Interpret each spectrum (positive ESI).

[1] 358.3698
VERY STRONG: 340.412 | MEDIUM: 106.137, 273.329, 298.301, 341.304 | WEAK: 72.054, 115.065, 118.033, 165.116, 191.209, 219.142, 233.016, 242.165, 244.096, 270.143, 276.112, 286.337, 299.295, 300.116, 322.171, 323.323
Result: Ion formula probably C22H48NO2+. Elutes at 2000 s.

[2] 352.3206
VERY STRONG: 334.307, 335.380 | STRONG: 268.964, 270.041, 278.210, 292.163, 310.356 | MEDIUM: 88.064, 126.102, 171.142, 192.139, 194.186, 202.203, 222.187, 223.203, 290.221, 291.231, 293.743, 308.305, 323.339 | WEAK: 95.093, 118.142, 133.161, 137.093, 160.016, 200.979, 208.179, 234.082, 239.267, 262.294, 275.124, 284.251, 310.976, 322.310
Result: Ion formula probably C20H43NNaO2+. This ion alone may not settle the call. Some main peaks are unassigned, so the spectrum may be mixed. Elutes at 2001 s.

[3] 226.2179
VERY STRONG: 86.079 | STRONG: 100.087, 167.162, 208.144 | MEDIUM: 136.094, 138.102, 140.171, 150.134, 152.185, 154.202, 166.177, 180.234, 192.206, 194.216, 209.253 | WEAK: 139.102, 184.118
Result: Ion formula probably C14H28NO+. A better scan would help confirm this. Some main peaks are unassigned, so the spectrum may be mixed. Elutes at 1998 s.

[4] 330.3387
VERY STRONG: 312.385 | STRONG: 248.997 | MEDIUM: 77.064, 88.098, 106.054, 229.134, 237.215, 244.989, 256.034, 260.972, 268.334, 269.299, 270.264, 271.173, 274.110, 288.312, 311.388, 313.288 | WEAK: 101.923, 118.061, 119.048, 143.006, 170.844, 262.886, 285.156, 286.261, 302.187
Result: Ion formula probably C20H44NO2+. Some main peaks are unassigned, so the spectrum may be mixed. Elutes at 1993 s.

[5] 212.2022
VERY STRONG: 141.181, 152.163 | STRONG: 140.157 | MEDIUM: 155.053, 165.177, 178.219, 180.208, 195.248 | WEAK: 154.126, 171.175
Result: Ion formula probably C13H26NO+. Some main peaks are unassigned, so the spectrum may be mixed. Elutes at 1998 s.

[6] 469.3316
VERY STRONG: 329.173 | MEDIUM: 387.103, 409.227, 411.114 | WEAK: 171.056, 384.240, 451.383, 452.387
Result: Ion formula probably C28H46NaO4+. A better scan would help confirm this. Elutes at 1993 s.

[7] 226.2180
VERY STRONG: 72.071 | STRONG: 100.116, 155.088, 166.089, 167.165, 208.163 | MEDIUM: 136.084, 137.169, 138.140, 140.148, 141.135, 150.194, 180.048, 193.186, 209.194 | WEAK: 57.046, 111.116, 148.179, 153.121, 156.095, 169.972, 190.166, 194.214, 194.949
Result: Ion formula probably C14H28NO+. A better scan would help confirm this. Some main peaks are unassigned, so the spectrum may be mixed. Elutes at 1988 s.

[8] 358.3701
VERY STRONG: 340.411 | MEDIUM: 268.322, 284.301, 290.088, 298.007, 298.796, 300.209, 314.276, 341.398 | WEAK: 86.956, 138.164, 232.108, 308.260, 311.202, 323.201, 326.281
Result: Ion formula probably C22H48NO2+. Some main peaks are unassigned, so the spectrum may be mixed. Elutes at 1991 s.

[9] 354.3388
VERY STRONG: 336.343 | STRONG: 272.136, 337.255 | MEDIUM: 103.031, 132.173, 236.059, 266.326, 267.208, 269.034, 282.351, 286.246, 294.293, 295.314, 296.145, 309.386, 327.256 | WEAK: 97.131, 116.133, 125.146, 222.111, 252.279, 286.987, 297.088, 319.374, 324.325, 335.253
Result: Ion formula probably C22H44NO2+. Some main peaks are unassigned, so the spectrum may be mixed. Elutes at 1984 s.

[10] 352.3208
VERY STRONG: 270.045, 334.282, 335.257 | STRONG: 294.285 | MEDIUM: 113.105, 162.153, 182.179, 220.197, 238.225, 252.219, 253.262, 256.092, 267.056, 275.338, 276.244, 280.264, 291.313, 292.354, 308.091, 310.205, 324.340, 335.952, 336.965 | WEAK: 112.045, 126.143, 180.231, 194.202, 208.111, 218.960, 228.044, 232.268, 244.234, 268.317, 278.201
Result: Ion formula probably C20H43NNaO2+. This ion alone may not settle the call. Some main peaks are unassigned, so the spectrum may be mixed. Elutes at 1991 s.

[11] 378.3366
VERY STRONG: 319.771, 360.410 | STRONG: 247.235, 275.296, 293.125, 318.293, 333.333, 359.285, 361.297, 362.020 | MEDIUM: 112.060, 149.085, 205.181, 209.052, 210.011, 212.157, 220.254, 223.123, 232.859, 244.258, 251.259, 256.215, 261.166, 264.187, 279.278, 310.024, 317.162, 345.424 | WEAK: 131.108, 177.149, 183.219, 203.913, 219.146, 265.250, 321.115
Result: Ion formula probably C22H45NNaO2+. This ion alone may not settle the call. Some main peaks are unassigned, so the spectrum may be mixed. Elutes at 1985 s.

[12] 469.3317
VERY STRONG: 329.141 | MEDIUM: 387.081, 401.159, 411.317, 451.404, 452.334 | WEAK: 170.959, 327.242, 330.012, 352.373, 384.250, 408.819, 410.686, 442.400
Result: Ion formula probably C28H46NaO4+. A better scan would help confirm this. Some main peaks are unassigned, so the spectrum may be mixed. Elutes at 1983 s.

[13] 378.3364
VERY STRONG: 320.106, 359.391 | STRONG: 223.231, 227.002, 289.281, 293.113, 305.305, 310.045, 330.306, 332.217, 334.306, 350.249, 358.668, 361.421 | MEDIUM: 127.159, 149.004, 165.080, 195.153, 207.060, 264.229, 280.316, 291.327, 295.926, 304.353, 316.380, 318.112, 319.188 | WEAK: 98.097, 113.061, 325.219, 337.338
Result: Ion formula probably C22H45NNaO2+. This ion alone may not settle the call. Some main peaks are unassigned, so the spectrum may be mixed. Elutes at 1995 s.

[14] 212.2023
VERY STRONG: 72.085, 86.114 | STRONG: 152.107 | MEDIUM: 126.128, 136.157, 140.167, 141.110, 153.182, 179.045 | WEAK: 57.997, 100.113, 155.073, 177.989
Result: Ion formula probably C13H26NO+. A better scan would help confirm this. Some main peaks are unassigned, so the spectrum may be mixed. Elutes at 1988 s.

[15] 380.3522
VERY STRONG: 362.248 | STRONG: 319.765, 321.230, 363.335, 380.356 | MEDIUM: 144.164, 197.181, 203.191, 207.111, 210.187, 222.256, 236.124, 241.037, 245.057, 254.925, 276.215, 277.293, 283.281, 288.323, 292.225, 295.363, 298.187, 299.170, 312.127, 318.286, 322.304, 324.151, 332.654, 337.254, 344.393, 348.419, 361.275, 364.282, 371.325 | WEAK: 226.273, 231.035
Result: Ion formula probably C22H47NNaO2+. This ion alone may not settle the call. Some main peaks are unassigned, so the spectrum may be mixed. Elutes at 1984 s.

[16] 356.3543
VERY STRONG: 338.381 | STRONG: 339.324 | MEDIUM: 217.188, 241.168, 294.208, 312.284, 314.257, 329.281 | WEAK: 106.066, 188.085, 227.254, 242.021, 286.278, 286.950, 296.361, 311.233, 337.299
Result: The ion is C22H46NO2+. A better scan would help confirm this. Some main peaks are unassigned, so the spectrum may be mixed. Elutes at 2000 s.

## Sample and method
Source: Homo sapiens
MS platform: LTQ Orbitrap Velos
This injection: time: 48 h; treatment: viral protein ORF3a plasmid; strain: HEK293T; material: cells
Title: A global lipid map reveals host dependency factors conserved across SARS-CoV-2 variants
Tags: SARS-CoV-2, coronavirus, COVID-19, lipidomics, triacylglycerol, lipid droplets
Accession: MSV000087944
